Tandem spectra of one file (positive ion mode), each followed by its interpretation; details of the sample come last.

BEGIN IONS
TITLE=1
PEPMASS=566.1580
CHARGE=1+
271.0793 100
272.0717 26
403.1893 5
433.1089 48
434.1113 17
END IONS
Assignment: Composition C26H29O14+; not identified further. What was isolated is the M+1 isotope of that ion. Retention time: 46.2 min. Collision energy 35.

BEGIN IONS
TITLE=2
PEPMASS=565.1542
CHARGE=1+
271.0825 100 C12H15O7+
433.0906 43 C24H17O8+
END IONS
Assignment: Tentative composition C26H29O14+. This scan alone may not settle the call. Retention time: 45.9 min. Collision energy 35.
Ranked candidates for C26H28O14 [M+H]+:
  CC(=O)OCC1OC(OC2=CC(=O)c3c(O)c(C)c(C)c(O)c3C2=O)C(OC(C)=O)C(OC(C)=O)C1OC(C)=O (0.13)
  CCOC(=O)c1cc2c(OC3OC(COC(C)=O)C(OC(C)=O)C(OC(C)=O)C3OC(C)=O)ccc(C=O)c2o1 (0.03)
  none of these (0.84)

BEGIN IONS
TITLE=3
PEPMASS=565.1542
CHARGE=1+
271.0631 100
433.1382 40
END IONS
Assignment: Tentative composition C26H29O14+. This scan alone may not settle the call. Some main peaks are unassigned, so the spectrum may be mixed. Retention time: 45.7 min. Collision energy 35.

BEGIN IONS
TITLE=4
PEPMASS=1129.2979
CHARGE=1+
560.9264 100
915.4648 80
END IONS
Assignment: Tentative composition C52H57O28+. Another ion of the same compound would help confirm this. Retention time: 45.6 min. Collision energy 35.

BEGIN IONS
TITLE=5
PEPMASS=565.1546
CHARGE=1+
271.0965 100 C16H15O4+
433.1696 41
END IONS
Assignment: Composition C26H29O14+; not identified further. This scan alone may not settle the call. Retention time: 46.2 min. Collision energy 35.
Ranked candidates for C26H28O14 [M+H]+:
  Apiin, O=c1cc(-c2ccc(O)cc2)oc2cc(OC3OC(CO)C(O)C(O)C3OC3OCC(O)(CO)C3O)cc(O)c12 (0.23)
  none of these (0.77)

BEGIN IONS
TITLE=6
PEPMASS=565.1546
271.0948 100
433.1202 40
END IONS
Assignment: Composition C26H29O14+; not identified further. This scan alone may not settle the call. Retention time: 46.1 min. Collision energy 35.

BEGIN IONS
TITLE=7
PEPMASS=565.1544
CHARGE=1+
271.0747 100 C19H11O2+
433.1694 41
END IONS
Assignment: Composition C26H29O14+; not identified further. Retention time: 46.1 min. Collision energy 35.
Ranked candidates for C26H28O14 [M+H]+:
  CC(=O)OCC1OC(OC2=CC(=O)c3c(O)c(C)c(C)c(O)c3C2=O)C(OC(C)=O)C(OC(C)=O)C1OC(C)=O (0.18)
  none of these (0.82)

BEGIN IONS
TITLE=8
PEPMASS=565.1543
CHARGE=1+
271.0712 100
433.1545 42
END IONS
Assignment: Tentative composition C26H29O14+. This scan alone may not settle the call. Some main peaks are unassigned, so the spectrum may be mixed. Retention time: 45.7 min. Collision energy 35.

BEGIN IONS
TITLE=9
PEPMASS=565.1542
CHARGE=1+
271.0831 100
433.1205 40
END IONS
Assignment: Tentative composition C26H29O14+. This scan alone may not settle the call. Retention time: 45.6 min. Collision energy 35.

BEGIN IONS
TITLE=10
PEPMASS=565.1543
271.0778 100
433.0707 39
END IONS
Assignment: Tentative composition C26H29O14+. This scan alone may not settle the call. Retention time: 45.8 min. Collision energy 35.

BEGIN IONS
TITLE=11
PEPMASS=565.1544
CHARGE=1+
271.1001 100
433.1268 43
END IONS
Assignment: Tentative composition C26H29O14+. This scan alone may not settle the call. Retention time: 46.0 min. Collision energy 35.

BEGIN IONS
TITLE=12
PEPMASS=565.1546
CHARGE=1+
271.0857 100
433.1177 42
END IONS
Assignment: Composition C26H29O14+; not identified further. This scan alone may not settle the call. Some main peaks are unassigned, so the spectrum may be mixed. Retention time: 46.0 min. Collision energy 35.

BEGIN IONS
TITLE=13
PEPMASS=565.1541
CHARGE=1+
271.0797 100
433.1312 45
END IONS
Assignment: Tentative composition C26H29O14+. This scan alone may not settle the call. Retention time: 45.9 min. Collision energy 35.

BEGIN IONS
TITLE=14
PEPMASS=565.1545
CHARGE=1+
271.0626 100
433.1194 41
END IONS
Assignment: Tentative composition C26H29O14+. This scan alone may not settle the call. Retention time: 46.0 min. Collision energy 35.

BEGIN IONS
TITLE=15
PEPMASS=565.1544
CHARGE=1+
271.1032 100 C9H19O9+
433.1969 44
END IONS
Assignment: Tentative composition C26H29O14+. This scan alone may not settle the call. Retention time: 45.7 min. Collision energy 35.
Ranked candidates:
  Apiin, O=c1cc(-c2ccc(O)cc2)oc2cc(OC3OC(CO)C(O)C(O)C3OC3OCC(O)(CO)C3O)cc(O)c12 as [M+H]+ (0.30)
  O=c1c(OC2OC(CO)C(O)C(O)C2OC2OCC(O)C(O)C2O)c(-c2ccccc2)oc2cc(O)cc(O)c12 as [M+H]+ (0.03)
  Pelargonidin 3-lathyroside, OCC1OC(Oc2cc3c(O)cc(O)cc3[o+]c2-c2ccc(O)cc2)C(OC2OCC(O)C(O)C2O)C(O)C1O as [M]+ (0.03)
  O=c1cc(-c2ccc(O)cc2)oc2cc(OC3OC(CO)C(OC4OCC(O)(CO)C4O)C(O)C3O)cc(O)c12 as [M+H]+ (0.03)
  none of these (0.61)

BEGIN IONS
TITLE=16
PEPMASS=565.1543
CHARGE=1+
271.0610 100 C15H11O5+
433.1442 43
END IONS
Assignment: Tentative composition C26H29O14+. Retention time: 45.8 min. Collision energy 35.
Ranked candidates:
  Apiin, O=c1cc(-c2ccc(O)cc2)oc2cc(OC3OC(CO)C(O)C(O)C3OC3OCC(O)(CO)C3O)cc(O)c12 as [M+H]+ (0.26)
  Pelargonidin 3-lathyroside, OCC1OC(Oc2cc3c(O)cc(O)cc3[o+]c2-c2ccc(O)cc2)C(OC2OCC(O)C(O)C2O)C(O)C1O as [M]+ (0.04)
  none of these (0.70)

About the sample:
Listed for the study as a whole: Petroselinum crispum, blank sample
Instrument: LTQ-FT (Thermo Fisher Scientific)
Sample metadata: organism: Petroselinum crispum; treatment: cultivation shelf grown; tissue: shoot; cultivar: Paramount
Study: LC-MS analysis of parsley
Repository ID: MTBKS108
